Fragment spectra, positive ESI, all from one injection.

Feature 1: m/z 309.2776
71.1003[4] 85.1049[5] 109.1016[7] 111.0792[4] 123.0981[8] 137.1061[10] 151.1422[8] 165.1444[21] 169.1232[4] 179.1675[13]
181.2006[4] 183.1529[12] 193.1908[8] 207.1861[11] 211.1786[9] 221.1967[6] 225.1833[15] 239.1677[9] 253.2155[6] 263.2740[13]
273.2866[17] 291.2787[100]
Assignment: Best ion formula, uncertain: C20H37O2+. Much of the strong signal is not assigned to this ion. Observed at 1636 s.

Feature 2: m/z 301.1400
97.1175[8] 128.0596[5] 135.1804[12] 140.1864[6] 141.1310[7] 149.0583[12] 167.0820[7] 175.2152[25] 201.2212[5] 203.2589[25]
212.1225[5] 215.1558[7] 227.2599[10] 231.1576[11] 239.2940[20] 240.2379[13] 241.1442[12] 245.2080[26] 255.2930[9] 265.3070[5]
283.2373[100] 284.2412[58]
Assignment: Best ion formula, uncertain: C16H22NaO4+. A better scan would help confirm this. Observed at 1632 s.

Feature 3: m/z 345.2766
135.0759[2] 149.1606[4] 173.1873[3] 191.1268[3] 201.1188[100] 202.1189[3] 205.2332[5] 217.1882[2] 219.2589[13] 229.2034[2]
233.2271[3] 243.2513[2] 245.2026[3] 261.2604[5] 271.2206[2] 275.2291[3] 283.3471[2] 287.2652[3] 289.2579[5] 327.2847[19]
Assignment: Ion formula C23H37O2+; adduct and structure open. A better scan would help confirm this. Observed at 1661 s.

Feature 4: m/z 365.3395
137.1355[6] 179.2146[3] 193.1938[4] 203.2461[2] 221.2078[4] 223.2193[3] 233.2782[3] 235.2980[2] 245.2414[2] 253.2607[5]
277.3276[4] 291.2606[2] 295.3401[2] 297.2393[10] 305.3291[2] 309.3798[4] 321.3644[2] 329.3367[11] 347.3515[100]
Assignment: Ion formula C24H45O2+; adduct and structure open. A better scan would help confirm this. Much of the strong signal is not assigned to this ion. Observed at 1654 s.

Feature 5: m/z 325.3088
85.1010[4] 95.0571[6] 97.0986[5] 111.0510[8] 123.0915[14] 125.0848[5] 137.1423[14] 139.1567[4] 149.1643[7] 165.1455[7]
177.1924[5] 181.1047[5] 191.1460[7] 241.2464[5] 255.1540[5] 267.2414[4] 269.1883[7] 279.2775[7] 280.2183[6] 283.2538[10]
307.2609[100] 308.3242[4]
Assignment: Ion formula C21H41O2+; adduct and structure open. A better scan would help confirm this. Much of the strong signal is not assigned to this ion. Observed at 1668 s.

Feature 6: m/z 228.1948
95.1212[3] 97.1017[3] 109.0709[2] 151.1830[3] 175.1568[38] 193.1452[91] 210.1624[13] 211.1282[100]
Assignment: Ion formula C13H26NO2+; adduct and structure open. A better scan would help confirm this. Observed at 1635 s.

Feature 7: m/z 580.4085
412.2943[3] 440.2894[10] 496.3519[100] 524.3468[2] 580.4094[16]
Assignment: Best ion formula, uncertain: C35H54N3O4+. Estimated probability 0.64. Observed at 1640 s.
Assigned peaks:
  580.4094 C35H54N3O4+ precursor
  496.3519 C30H46N3O3+ loss of C5H8O
  440.2894 C26H38N3O3+

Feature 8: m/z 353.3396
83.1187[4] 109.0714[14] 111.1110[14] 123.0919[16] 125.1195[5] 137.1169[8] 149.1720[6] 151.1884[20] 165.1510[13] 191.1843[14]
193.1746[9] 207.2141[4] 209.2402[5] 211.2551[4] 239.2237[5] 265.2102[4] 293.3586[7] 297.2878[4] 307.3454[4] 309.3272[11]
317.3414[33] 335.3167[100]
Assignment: Ion formula C23H45O2+; adduct and structure open. A better scan would help confirm this. Much of the strong signal is not assigned to this ion. Observed at 1594 s.

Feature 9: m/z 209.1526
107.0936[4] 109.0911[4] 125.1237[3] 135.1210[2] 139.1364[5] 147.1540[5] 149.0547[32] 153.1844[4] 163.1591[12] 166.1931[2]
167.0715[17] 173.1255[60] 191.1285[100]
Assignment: Ion formula C13H21O2+; adduct and structure open. A better scan would help confirm this. Much of the strong signal is not assigned to this ion. Observed at 1613 s.

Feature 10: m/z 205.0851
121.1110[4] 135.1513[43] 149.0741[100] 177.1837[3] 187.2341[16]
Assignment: Best ion formula, uncertain: C12H13O3+. A better scan would help confirm this. Much of the strong signal is not assigned to this ion. Observed at 1612 s.

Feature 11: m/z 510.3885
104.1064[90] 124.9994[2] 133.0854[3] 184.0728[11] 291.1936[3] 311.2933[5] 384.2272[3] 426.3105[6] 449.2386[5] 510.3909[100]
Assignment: A weak lead: LPC O-18:0, C26H56NO6P, [M+H]+. Estimated probability 0.66. Observed at 1590 s.
Assigned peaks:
  510.3909 C26H57NO6P+ precursor
  426.3105 C24H45NO3P+ loss of C2H12O3
  311.2933 C20H39O2+
  184.0728 C5H15NO4P+
  104.1064 C5H14NO+

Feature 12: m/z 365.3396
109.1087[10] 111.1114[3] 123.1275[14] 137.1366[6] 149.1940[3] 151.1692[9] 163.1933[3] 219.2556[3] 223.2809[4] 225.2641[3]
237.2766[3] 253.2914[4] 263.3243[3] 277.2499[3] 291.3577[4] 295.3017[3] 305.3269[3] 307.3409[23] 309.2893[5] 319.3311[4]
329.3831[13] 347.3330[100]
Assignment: Ion formula C24H45O2+; adduct and structure open. A better scan would help confirm this. Observed at 1586 s.

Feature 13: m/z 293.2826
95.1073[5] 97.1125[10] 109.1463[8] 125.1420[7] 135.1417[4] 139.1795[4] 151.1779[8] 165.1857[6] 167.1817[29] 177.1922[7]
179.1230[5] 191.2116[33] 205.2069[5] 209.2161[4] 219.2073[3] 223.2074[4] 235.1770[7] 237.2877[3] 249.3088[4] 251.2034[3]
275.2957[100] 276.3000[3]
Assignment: Ion formula C20H37O+; adduct and structure open. A better scan would help confirm this. Much of the strong signal is not assigned to this ion. Observed at 1688 s.

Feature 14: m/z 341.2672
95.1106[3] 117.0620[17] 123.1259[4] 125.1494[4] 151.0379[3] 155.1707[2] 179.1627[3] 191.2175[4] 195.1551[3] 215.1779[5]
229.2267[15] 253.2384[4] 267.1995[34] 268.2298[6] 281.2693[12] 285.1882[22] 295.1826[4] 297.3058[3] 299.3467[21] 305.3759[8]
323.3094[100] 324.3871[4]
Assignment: Ion formula C20H37O4+; adduct and structure open. A better scan would help confirm this. Much of the strong signal is not assigned to this ion. Observed at 1676 s.

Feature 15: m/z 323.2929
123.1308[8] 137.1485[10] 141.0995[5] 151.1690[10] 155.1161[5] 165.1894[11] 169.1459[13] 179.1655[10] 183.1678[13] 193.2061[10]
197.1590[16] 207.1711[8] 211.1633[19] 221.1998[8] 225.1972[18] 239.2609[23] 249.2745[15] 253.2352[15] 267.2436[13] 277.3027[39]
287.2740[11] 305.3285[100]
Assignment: Best ion formula, uncertain: C21H39O2+. A better scan would help confirm this. Much of the strong signal is not assigned to this ion. Observed at 1613 s.

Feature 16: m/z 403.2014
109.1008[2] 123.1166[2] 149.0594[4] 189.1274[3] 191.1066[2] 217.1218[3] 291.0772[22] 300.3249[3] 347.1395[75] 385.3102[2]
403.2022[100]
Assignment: Best ion formula, uncertain: C23H32O4P+. Estimated probability 0.67. Observed at 1655 s.
Ranked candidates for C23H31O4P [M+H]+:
  46% Cc1cc2c(c(C(C)(C)C)c1)OP(=O)(O)Oc1c(cc(C)cc1C(C)(C)C)C2
  54% not listed
Assigned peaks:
  403.2022 C23H32O4P+ precursor
  347.1395 C19H24O4P+ loss of C4H8
  291.0772 C15H16O4P+

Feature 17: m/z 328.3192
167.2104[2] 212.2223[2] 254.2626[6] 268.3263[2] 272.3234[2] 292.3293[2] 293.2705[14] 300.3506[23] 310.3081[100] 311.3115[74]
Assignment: Ion formula C20H42NO2+; adduct and structure open. Observed at 1649 s.

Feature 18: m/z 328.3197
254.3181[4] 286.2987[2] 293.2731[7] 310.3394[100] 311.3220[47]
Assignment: Best ion formula, uncertain: C20H42NO2+. A better scan would help confirm this. Much of the strong signal is not assigned to this ion. Observed at 1581 s.

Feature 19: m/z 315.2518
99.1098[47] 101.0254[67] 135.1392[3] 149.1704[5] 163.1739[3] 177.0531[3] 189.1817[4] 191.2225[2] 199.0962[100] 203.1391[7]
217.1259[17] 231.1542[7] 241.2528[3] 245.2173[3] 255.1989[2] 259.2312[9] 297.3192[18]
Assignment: Ion formula C18H35O4+; adduct and structure open. A better scan would help confirm this. Much of the strong signal is not assigned to this ion. Observed at 1583 s.

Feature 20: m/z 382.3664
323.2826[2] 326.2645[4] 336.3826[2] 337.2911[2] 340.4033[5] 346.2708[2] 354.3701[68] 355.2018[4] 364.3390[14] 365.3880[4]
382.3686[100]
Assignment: Best ion formula, uncertain: C24H48NO2+. A better scan would help confirm this. Estimated probability 0.76. Observed at 1689 s.
Assigned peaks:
  382.3686 C24H48NO2+ precursor
  354.3701 C23H48NO+ loss of CO

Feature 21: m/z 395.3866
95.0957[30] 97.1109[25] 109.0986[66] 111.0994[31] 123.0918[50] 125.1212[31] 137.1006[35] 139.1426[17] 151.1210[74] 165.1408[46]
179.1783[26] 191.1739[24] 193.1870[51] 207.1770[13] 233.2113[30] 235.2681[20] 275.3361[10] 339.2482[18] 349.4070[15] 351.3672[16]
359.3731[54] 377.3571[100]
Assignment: Ion formula C26H51O2+; adduct and structure open. A better scan would help confirm this. Much of the strong signal is not assigned to this ion. Observed at 1687 s.

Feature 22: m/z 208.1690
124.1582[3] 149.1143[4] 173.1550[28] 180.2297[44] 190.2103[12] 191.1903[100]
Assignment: Ion formula C13H22NO+; adduct and structure open. A better scan would help confirm this. Much of the strong signal is not assigned to this ion. Observed at 1642 s.

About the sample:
Organism: Homo sapiens
Mass spectrometer: LTQ Orbitrap Velos
Sample: method: lipidomics, positive mode, HSS T3 column, LTQ Orbitrap Velos; material: primary human microvascular endothelial cells; extract: MPLEx chloroform phase (lipids); time: 0 h; treatment: mock infection
Data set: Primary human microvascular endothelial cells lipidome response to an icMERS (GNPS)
